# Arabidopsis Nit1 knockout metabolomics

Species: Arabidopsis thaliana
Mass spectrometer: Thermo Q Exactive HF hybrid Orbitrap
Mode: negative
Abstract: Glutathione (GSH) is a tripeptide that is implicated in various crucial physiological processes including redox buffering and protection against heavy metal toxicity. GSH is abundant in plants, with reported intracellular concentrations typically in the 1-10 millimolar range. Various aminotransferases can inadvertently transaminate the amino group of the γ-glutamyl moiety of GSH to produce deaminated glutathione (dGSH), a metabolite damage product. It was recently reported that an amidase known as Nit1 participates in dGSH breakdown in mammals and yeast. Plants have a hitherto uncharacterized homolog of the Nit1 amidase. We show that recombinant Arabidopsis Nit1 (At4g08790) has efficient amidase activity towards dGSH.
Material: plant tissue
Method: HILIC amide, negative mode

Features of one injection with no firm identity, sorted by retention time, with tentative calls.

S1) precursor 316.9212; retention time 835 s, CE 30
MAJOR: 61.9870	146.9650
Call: Reads as inorganic or metal-containing ion.

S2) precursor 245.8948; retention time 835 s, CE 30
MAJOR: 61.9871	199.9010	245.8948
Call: Reads as inorganic or metal-containing ion.

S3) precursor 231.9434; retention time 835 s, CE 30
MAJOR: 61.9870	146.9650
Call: Reads as inorganic or metal-containing ion.

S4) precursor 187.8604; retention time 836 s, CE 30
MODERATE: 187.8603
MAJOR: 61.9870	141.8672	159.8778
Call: Reads as inorganic or metal-containing ion.

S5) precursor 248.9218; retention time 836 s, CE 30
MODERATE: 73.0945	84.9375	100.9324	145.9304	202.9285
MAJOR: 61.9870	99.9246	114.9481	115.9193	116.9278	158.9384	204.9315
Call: Reads as inorganic or metal-containing ion.

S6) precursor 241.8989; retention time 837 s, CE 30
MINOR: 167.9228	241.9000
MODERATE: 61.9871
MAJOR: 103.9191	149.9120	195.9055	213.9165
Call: Reads as inorganic or metal-containing ion.

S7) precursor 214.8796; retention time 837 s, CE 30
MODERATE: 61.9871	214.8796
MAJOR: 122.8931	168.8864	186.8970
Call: Reads as inorganic or metal-containing ion.

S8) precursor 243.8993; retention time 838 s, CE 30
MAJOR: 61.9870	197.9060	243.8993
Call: Reads as inorganic or metal-containing ion. A better scan would help confirm this.

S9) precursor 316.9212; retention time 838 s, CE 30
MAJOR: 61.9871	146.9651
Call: Likely salt cluster ion: N4O12Na3-.

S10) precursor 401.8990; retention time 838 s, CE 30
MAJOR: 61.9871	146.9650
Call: Likely salt cluster ion: N5O15Na4-.

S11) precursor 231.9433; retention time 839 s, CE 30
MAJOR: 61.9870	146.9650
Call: Reads as inorganic or metal-containing ion.

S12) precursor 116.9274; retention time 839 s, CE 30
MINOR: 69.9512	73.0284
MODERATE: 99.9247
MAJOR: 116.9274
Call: Reads as inorganic or metal-containing ion. A better scan would help confirm this.

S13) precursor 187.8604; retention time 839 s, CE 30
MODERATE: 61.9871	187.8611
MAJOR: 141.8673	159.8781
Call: Reads as inorganic or metal-containing ion.

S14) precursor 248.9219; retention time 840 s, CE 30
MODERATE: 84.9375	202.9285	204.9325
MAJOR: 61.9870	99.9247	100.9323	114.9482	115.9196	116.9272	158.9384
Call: Reads as inorganic or metal-containing ion.

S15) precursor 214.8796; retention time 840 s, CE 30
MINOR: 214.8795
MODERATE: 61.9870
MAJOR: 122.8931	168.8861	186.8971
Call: Reads as inorganic or metal-containing ion.

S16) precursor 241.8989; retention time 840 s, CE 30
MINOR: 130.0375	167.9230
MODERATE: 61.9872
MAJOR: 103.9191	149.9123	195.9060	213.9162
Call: Reads as inorganic or metal-containing ion.
